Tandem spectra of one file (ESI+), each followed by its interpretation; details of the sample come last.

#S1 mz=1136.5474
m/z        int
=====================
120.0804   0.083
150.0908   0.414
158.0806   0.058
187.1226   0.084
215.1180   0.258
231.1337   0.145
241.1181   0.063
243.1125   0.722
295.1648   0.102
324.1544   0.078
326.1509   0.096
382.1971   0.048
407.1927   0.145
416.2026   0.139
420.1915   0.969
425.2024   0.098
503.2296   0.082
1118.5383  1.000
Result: Losses from the precursor: H2O to 1118.5383. By mass alone: 120.0804 C8H10N+. Eluted at 8.0 min.

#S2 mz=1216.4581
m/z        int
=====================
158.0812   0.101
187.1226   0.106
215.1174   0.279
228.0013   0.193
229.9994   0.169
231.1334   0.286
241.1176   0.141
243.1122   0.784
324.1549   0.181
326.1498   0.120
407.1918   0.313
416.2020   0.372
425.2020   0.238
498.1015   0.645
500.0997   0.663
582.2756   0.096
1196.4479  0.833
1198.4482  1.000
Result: Losses from the precursor: H2O to 1198.4482, HF to 1196.4479. By mass alone: 158.0812 C7H12NO3+. Eluted at 8.5 min.

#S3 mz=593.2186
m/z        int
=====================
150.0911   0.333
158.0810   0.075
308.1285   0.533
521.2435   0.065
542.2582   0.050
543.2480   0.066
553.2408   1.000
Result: By mass alone: 158.0810 C7H12NO3+, 150.0911 C9H12NO+. Eluted at 7.2 min.

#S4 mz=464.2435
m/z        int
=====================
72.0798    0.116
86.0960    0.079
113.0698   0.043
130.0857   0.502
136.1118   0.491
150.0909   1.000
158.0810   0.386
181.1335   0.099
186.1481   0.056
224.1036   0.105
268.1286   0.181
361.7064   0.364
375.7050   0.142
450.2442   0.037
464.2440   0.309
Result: Tentative formulas, best first: C28H34NO5+ (score 0.80, explains 73%). Top candidate: [M+H]+ of C28H33NO5. If C28H34NO5+: assigned ions: 186.1481 C10H20NO2+, 158.0810 C7H12NO3+, 150.0909 C9H12NO+, 136.1118 C9H14N+, 130.0857 C6H12NO2+, 86.0960 C5H12N+, 72.0798 C4H10N+. Eluted at 7.6 min.

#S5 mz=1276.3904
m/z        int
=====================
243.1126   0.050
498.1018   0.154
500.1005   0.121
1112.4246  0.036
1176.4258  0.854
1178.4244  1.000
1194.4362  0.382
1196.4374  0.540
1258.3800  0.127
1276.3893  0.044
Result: Losses from the precursor: H2O to 1258.3800, SO3 to 1196.4374. Eluted at 7.7 min.

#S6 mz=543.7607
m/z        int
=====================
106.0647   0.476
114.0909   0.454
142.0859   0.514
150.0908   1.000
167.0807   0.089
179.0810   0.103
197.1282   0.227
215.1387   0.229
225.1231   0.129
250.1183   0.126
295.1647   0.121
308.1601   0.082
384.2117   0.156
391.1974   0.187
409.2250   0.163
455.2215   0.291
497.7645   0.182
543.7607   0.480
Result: By mass alone: 106.0647 C7H8N+. Eluted at 8.4 min.

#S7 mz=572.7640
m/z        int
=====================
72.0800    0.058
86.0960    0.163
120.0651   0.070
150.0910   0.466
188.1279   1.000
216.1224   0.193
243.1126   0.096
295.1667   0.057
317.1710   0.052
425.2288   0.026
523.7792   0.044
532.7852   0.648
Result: By mass alone: 120.0651 C4H10NO3+, 86.0960 C5H12N+, 72.0800 C4H10N+. Eluted at 8.1 min.

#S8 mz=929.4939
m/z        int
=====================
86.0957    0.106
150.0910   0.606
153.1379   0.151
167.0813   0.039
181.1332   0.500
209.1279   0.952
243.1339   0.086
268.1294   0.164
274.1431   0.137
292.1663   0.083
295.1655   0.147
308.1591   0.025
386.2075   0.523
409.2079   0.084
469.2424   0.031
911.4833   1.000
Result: Losses from the precursor: H2O to 911.4833. By mass alone: 153.1379 C9H17N2+, 150.0910 C9H12NO+, 86.0957 C5H12N+. Eluted at 8.5 min.

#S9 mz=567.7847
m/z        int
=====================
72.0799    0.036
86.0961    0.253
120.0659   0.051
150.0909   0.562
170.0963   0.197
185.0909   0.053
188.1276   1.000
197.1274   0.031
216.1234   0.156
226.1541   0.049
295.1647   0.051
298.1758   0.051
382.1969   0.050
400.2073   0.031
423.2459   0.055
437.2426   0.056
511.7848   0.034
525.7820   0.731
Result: By mass alone: 170.0963 C12H12N+, 120.0659 C4H10NO3+, 86.0961 C5H12N+. Eluted at 8.0 min.

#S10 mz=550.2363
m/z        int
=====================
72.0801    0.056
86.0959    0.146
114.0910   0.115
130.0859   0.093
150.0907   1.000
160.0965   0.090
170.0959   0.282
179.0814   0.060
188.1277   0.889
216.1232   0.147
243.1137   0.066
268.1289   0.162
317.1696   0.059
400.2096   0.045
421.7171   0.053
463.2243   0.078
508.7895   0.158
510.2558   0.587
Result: By mass alone: 170.0959 C12H12N+, 160.0965 C7H14NO3+, 86.0959 C5H12N+, 72.0801 C4H10N+. Eluted at 7.6 min.

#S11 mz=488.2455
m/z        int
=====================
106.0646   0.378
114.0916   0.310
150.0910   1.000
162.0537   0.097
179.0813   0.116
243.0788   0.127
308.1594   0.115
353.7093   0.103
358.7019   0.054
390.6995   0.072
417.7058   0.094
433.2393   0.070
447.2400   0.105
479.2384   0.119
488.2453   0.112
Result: By mass alone: 114.0916 C6H12NO+, 106.0646 C7H8N+. Eluted at 7.7 min.

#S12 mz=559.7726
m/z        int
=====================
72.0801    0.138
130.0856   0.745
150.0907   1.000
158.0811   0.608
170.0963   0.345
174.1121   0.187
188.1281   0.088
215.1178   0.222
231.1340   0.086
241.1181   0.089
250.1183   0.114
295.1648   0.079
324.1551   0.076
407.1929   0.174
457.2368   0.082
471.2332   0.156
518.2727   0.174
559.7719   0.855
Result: By mass alone: 170.0963 C12H12N+, 158.0811 C7H12NO3+, 72.0801 C4H10N+. Eluted at 7.9 min.

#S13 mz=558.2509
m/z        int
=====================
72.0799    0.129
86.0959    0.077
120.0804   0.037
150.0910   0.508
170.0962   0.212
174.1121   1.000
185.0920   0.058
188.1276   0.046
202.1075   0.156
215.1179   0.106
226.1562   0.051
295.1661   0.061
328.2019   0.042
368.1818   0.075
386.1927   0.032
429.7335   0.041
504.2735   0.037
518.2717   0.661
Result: By mass alone: 170.0962 C12H12N+, 150.0910 C9H12NO+, 86.0959 C5H12N+, 72.0799 C4H10N+. Eluted at 7.7 min.

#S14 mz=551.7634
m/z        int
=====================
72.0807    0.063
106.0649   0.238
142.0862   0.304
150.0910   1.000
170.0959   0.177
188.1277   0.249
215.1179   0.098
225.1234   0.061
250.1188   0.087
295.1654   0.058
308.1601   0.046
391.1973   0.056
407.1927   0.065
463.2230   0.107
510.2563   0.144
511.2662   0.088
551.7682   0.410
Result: By mass alone: 170.0959 C12H12N+, 142.0862 C7H12NO2+, 106.0649 C7H8N+, 72.0807 C4H10N+. Eluted at 7.6 min.

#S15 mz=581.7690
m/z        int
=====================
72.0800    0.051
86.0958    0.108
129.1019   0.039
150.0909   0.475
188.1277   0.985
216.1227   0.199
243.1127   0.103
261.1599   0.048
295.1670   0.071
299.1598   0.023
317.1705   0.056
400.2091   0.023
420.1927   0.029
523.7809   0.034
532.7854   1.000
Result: By mass alone: 86.0958 C5H12N+, 72.0800 C4H10N+. Eluted at 8.1 min.

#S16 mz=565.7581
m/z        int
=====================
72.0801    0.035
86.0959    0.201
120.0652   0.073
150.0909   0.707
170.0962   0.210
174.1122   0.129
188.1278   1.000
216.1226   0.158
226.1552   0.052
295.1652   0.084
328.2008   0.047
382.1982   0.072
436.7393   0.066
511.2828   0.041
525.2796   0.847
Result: By mass alone: 170.0962 C12H12N+, 120.0652 C4H10NO3+, 86.0959 C5H12N+. Eluted at 7.9 min.

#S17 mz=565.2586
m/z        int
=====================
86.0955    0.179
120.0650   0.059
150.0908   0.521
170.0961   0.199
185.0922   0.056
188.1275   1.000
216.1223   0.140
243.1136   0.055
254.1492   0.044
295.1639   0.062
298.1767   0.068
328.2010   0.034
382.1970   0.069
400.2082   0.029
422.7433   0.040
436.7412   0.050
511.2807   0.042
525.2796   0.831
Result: By mass alone: 170.0961 C12H12N+, 120.0650 C4H10NO3+, 86.0955 C5H12N+. Eluted at 8.0 min.

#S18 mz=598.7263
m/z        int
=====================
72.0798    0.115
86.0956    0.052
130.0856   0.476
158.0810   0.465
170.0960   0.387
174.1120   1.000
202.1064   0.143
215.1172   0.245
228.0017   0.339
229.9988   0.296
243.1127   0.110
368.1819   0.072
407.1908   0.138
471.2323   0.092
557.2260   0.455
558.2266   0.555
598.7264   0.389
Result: By mass alone: 170.0960 C12H12N+, 158.0810 C7H12NO3+, 86.0956 C5H12N+, 72.0798 C4H10N+. Eluted at 8.5 min.

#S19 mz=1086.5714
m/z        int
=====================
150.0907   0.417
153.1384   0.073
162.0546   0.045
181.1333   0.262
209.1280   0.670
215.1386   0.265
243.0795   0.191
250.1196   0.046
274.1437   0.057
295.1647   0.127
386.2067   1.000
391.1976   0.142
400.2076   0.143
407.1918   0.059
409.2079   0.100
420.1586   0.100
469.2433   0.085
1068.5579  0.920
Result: Losses from the precursor: H2O to 1068.5579. By mass alone: 153.1384 C9H17N2+. Eluted at 8.4 min.

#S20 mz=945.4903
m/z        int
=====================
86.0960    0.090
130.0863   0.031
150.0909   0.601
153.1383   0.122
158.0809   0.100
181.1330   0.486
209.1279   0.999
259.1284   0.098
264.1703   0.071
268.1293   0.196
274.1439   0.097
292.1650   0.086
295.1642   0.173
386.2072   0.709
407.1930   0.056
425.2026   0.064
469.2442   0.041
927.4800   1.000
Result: Losses from the precursor: H2O to 927.4800. By mass alone: 158.0809 C7H12NO3+, 153.1383 C9H17N2+, 86.0960 C5H12N+. Eluted at 7.6 min.

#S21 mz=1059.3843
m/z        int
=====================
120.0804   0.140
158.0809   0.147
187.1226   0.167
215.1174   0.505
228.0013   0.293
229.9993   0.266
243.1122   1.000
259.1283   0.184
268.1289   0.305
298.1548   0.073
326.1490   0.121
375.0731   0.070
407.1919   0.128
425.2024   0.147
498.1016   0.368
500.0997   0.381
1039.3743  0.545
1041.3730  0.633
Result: Losses from the precursor: H2O to 1041.3730, HF to 1039.3743. By mass alone: 158.0809 C7H12NO3+, 120.0804 C8H10N+. Eluted at 8.3 min.

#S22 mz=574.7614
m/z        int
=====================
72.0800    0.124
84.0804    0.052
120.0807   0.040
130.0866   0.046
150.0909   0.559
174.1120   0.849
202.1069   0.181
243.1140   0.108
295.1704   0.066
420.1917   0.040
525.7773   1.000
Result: By mass alone: 84.0804 C5H10N+, 72.0800 C4H10N+. Eluted at 7.8 min.

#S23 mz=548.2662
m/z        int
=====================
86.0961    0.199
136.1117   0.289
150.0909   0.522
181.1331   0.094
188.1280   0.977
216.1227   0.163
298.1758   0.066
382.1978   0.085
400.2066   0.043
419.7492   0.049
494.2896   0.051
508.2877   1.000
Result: By mass alone: 136.1117 C9H14N+, 86.0961 C5H12N+. Eluted at 7.8 min.

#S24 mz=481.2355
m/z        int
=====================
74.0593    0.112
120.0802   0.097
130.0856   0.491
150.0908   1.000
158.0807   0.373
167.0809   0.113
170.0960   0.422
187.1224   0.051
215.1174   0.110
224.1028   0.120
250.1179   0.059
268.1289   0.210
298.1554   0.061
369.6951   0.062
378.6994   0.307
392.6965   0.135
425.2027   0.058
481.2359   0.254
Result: Tentative formulas, best first: C24H37N2O6S+ (score 0.09, explains 79%). By mass alone: 170.0960 C12H12N+, 120.0802 C8H10N+, 74.0593 C3H8NO+. Eluted at 7.8 min.

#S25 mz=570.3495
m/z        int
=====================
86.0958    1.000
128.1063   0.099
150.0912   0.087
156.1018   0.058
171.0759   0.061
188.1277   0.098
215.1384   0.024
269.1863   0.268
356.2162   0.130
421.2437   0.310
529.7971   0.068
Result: Tentative formulas, best first: C27H48N5O8+ (score 0.16, explains 94%). By mass alone: 171.0759 C7H11N2O3+, 156.1018 C8H14NO2+, 150.0912 C9H12NO+, 86.0958 C5H12N+. Eluted at 8.1 min.

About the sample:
Source: Dichothrix
MS platform: impact II
Preparation in this study: Organic extracts (MeOH; BuOH and EtOAc fractions of Dichothrix) analyzed by LC-MS/MS on a Bruker impact II.
Run details: extract: butanol
Project: Sea Urchin Feeding studies
